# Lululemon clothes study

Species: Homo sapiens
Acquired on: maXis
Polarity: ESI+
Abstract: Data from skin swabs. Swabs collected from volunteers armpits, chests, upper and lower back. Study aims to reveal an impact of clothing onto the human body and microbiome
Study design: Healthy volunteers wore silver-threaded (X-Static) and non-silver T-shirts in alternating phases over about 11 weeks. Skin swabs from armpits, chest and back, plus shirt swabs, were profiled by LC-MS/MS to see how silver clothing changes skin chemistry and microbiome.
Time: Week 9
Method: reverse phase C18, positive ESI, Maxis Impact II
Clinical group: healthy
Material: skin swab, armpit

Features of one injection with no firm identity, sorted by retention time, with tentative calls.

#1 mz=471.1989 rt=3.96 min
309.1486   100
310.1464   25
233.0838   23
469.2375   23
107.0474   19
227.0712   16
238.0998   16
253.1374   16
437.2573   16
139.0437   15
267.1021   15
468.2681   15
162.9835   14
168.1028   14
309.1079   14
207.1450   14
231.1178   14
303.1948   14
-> Tentative composition C26H31O8+. A better scan would help confirm this. Some main peaks are unassigned, so the spectrum may be mixed.

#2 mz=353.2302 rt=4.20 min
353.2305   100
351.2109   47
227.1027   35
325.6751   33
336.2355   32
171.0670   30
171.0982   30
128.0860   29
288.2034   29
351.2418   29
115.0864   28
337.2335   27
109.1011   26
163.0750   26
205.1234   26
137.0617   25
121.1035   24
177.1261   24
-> Tentative composition C20H33O5+. This spectrum alone may not be enough to confirm it. Some main peaks are unassigned, so the spectrum may be mixed.

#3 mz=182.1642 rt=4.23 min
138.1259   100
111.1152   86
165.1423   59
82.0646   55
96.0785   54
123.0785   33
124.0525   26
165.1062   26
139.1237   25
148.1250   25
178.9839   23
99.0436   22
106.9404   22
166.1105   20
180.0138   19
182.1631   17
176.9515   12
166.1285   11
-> Low-mass fragments fit 139.1237 C8H15N2+, 111.1152 C8H15+.

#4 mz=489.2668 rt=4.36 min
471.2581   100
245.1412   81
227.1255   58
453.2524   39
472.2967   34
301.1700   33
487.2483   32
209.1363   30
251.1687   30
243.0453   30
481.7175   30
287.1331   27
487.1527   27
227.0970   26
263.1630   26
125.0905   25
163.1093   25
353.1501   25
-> Ranked ion formulas (unconfirmed): C23H38N4NaO6+, score 0.16. Losses from the precursor: H2O to 471.2581.

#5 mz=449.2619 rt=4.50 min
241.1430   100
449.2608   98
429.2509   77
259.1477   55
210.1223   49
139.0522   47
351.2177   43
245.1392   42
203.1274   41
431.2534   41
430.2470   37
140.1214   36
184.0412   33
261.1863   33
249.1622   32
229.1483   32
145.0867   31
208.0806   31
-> Losses from the precursor: H2O to 431.2534.

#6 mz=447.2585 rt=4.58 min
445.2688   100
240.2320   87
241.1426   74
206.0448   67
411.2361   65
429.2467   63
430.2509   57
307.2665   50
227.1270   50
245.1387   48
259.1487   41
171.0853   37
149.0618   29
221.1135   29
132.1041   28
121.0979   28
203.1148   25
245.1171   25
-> Ion formula C22H39O9+; adduct and structure open. A better scan would help confirm this. Some main peaks are unassigned, so the spectrum may be mixed.

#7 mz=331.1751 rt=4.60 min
113.0599   100 = C6H9O2+
114.0680   20
96.0898   18
329.2784   15
289.1572   14
107.0822   14
151.0767   13 = C9H11O2+ loss of C7H16O5
183.0614   13
302.1584   13
141.0821   12
121.0649   11 = C8H9O+
196.1339   11
221.8956   11
265.1172   11
153.0511   10
312.2103   9
149.0592   9 = C9H9O2+ loss of C7H18O5
239.1854   9
-> Tentative composition C16H27O7+.
Candidates for C16H26O7 [M+H]+, with the chance of each: Tetraethylene glycol dimethacrylate, C=C(C)C(=O)OCCOCCOCCOCCOC(=O)C(=C)C 0.38; something else 0.62

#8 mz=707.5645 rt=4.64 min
365.2772   100
240.2295   22 = C15H30NO+
307.2715   20
343.2913   16
303.1358   13
109.0678   13
366.2785   13
707.5738   13 = C38H76N4NaO6+ (precursor)
705.3931   12
139.1071   12
160.0880   11 = C9H10N3+
453.6615   11
204.1720   10
366.2387   10
381.2503   10
350.0688   10
704.5657   10
705.5651   10
-> Ion formula C38H76N4NaO6+; adduct and structure open. A better scan would help confirm this.

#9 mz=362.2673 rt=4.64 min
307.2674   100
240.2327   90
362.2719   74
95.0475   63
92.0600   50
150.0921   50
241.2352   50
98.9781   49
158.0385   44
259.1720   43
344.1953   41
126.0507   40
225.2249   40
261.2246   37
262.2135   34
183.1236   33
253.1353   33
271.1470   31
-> Tentative composition C22H36NO3+. A better scan would help confirm this. Some main peaks are unassigned, so the spectrum may be mixed.

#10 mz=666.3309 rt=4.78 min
666.3318   100 = C30H52NO15+ (precursor)
649.3051   89 = C30H49O15+ loss of NH3
217.1065   84 = C10H17O5+
650.3083   41
155.0688   37 = C8H11O3+
173.0793   32 = C8H13O4+
433.2078   32 = C20H33O10+
605.2870   22 = C28H45O14+ loss of C2H7NO
651.3071   15
344.1275   10 = C22H18NO3+
189.1114   10 = C9H17O4+
389.1800   10 = C18H29O9+
245.1390   9 = C12H21O5+
156.0731   9
607.2936   9 = C28H47O14+ loss of C2H5NO
379.2014   8
434.2095   8
475.2612   7
-> Tentative composition C30H52NO15+. Likely class: Carboxylic acids and derivatives. A better scan would help confirm this.

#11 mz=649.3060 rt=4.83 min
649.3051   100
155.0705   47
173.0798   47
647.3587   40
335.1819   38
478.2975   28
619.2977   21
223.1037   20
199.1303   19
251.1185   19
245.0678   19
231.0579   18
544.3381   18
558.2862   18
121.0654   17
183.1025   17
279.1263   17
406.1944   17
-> Tentative composition C30H49O15+. Another ion of the same compound would help confirm this.

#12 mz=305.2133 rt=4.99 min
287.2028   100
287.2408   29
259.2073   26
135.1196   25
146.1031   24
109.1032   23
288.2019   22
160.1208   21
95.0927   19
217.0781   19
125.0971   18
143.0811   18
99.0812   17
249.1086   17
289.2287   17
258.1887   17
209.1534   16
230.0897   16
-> Tentative composition C19H29O3+. Some main peaks are unassigned, so the spectrum may be mixed.

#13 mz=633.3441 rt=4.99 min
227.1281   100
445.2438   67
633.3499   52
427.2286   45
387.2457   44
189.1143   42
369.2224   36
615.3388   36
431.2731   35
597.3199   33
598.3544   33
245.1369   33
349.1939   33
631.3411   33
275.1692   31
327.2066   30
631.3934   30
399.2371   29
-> Losses from the precursor: H2O to 615.3388, 2 H2O to 597.3199.

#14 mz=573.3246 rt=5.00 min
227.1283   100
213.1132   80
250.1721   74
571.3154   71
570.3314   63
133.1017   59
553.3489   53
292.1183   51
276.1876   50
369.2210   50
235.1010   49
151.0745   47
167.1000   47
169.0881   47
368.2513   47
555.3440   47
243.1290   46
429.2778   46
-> Tentative composition C29H49O11+. Another ion of the same compound would help confirm this.

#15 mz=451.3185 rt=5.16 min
268.2635   100 = C17H34NO+ loss of C5H13NO4S
451.3185   50 = C22H47N2O5S+ (precursor)
269.2670   14
449.2910   4
127.1144   3
285.1658   3
428.2309   3
99.0417   3
98.0670   2
305.1714   2
375.2321   2
209.0844   2
249.1033   2
95.0864   2
380.2249   2
434.2356   2
289.1547   2
135.0758   2
-> Tentatively CCCCCCCCCCCCCC(=O)NCCC[N+](C)(C)CC(O)CS(=O)(=O)[O-] or a related isomer (C22H46N2O5S, [M+H]+). A better scan would help confirm this.
Candidates for C22H46N2O5S [M+H]+, with the chance of each: CCCCCCCCCCCCCC(=O)NCCC[N+](C)(C)CC(O)CS(=O)(=O)[O-] 0.58; something else 0.42

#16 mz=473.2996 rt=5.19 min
473.2988   100 = C22H46N2NaO5S+ (precursor)
268.2675   51
99.0080   27 = C4H3O3+
147.1185   27
311.2267   27
471.2343   27
363.2093   26
235.0585   25
279.1945   25
466.2314   25
451.3238   24
173.1312   23
229.1635   23 = C13H25OS+
97.0932   23
181.0842   23
201.1265   23
263.0855   23
323.2041   23
-> Tentative composition C22H46N2NaO5S+. Another ion of the same compound would help confirm this.

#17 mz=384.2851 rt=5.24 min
367.2582   100 = C20H35N2O4+ loss of NH3
191.1802   35 = C14H23+ loss of C6H15N3O4
147.0821   30 = C10H11O+
149.1324   29 = C11H17+
159.0774   29 = C6H11N2O3+
363.1748   27
269.2682   25
293.2222   24 = C17H29N2O2+ loss of C3H9NO2
97.1030   24 = C7H13+
179.1090   24
215.0788   24
253.1577   24 = C13H21N2O3+ loss of C7H17NO
95.0864   23 = C7H11+
205.1236   23 = C13H17O2+ loss of C7H21N3O2
121.0980   22 = C4H13N2O2+
166.0205   22
173.1310   21 = C13H17+
278.2434   21 = C13H32N3O3+ loss of C7H6O
-> A weak lead: FA 14:1 amide of citrulline, C20H37N3O4, [M+H]+. A better scan would help confirm this.

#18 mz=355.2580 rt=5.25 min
355.2560   100 = C19H35N2O4+ (precursor)
130.0483   77 = C5H8NO3+
147.0755   66 = C5H11N2O3+
129.0668   46 = C5H9N2O2+
191.1778   34
353.2220   27
209.1904   27 = C14H25O+ loss of C5H10N2O3
338.2301   23 = C19H32NO4+ loss of NH3
84.0372   20
226.2252   20
167.1050   19 = C10H15O2+ loss of C9H20N2O2
127.1119   18 = C8H15O+
177.1261   18 = C12H17O+ loss of C7H18N2O3
337.2499   18 = C19H33N2O3+ loss of H2O
113.1039   16
135.1034   16 = C6H15O3+
328.6504   16
172.1366   16
-> Tentative composition C19H35N2O4+. Likely class: Carboxylic acids and derivatives.

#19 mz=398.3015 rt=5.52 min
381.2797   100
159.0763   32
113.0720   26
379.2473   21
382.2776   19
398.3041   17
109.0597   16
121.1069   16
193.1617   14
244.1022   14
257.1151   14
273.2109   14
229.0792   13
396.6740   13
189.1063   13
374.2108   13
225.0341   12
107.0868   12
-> Tentative composition C21H40N3O4+. A better scan would help confirm this.

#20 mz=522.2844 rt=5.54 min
149.0613   100 = C9H9O2+
486.3351   70
342.2585   57
360.2810   50
519.4907   45
269.1897   44
289.1443   44
490.2604   44 = C23H41NO8P+ loss of CH4O
257.1562   42 = C17H21O2+
109.0783   38
123.0960   38
189.1169   38
263.1660   38 = C16H23O3+
319.1944   38
207.1078   37
268.1647   37 = C11H27NO4P+
301.0902   37
121.0366   36
-> A weak lead: LPS 18:2, C24H44NO9P, [M+H]+. A better scan would help confirm this.

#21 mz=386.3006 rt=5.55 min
369.2762   100 = C20H37N2O4+ loss of NH3
159.0757   42 = C6H11N2O3+
370.2751   21
386.3005   16 = C20H40N3O4+ (precursor)
113.0712   9 = C5H9N2O+
368.2861   6
125.1349   6
326.2872   5
351.2664   5 = C20H35N2O3+ loss of H2O + NH3
114.0546   5 = C5H8NO2+
211.2074   5 = C14H27O+ loss of C6H13N3O3
177.1033   4 = C10H13N2O+
371.2794   4
109.1011   4 = C8H13+
282.2777   4 = C18H36NO+ loss of C2H4N2O3
193.1909   4
159.1244   3
247.1542   3
-> Tentatively Citrulline-C14:0, CCCCCCCCCCCCCC(=O)NC(CCCNC(N)=O)C(=O)O or a related isomer (C20H39N3O4, [M+H]+). This structure is predicted, not taken from a compound database. Likely class: Carboxylic acids and derivatives.
Candidates for C20H39N3O4 [M+H]+, with the chance of each: Citrulline-C14:0, CCCCCCCCCCCCCC(=O)NC(CCCNC(N)=O)C(=O)O (in silico) 0.51; something else 0.49

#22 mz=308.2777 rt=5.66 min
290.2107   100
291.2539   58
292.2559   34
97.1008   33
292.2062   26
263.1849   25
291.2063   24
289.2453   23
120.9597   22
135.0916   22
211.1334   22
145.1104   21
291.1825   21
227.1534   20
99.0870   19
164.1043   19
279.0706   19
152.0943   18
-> Losses from the precursor: NH3 to 291.2539. Low-mass fragments fit 97.1008 C7H13+.

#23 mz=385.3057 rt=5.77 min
112.0761   100 = C6H10NO+
175.1072   97 = C7H15N2O3+
385.3077   84 = C21H41N2O4+ (precursor)
129.1040   23 = C6H13N2O+
367.2930   20 = C21H39N2O3+ loss of H2O
115.0860   18 = C5H11N2O+
176.1091   15
113.0798   14
368.2957   10
325.2878   8 = C19H37N2O2+ loss of C2H4O2
326.2840   8
153.0958   7
308.1424   7
368.1482   7
339.2992   7 = C20H39N2O2+ loss of CH2O2
169.1114   6
212.2029   6 = C13H26NO+ loss of C8H15NO3
157.0936   6
-> Ion C21H41N2O4+, likely [M+H]+ of C21H40N2O4; structure open.
Candidates for C21H40N2O4 [M+H]+, with the chance of each: CCCCCCCCCCCCCC(=O)NC(CCCNC(C)=O)C(=O)O (in silico) 0.10; CCCCCCCCCCCCCC(=O)NCCCC(NC(C)=O)C(=O)O (in silico) 0.09; something else 0.81

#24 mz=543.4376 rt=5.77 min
272.2220   100 = C15H30NO3+
540.1898   42
90.0557   38 = C3H8NO2+
273.2246   25
245.1395   22 = C12H21O5+
541.1970   17
303.1933   17 = C14H27N2O5+
90.0722   16
235.0971   16 = C13H15O4+
173.0988   15
177.1342   14
153.0539   13 = C8H9O3+
147.1207   12
272.1680   12
278.0906   12
426.2136   12
541.2996   12
201.1499   12 = C11H21O3+
-> Ion formula C30H59N2O6+; adduct and structure open. A better scan would help confirm this.

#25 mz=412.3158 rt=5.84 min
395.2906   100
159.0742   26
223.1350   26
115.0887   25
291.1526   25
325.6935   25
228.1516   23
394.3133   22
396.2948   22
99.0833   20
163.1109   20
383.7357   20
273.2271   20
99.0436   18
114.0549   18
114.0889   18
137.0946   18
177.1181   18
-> Ion formula C22H42N3O4+; adduct and structure open. A better scan would help confirm this.
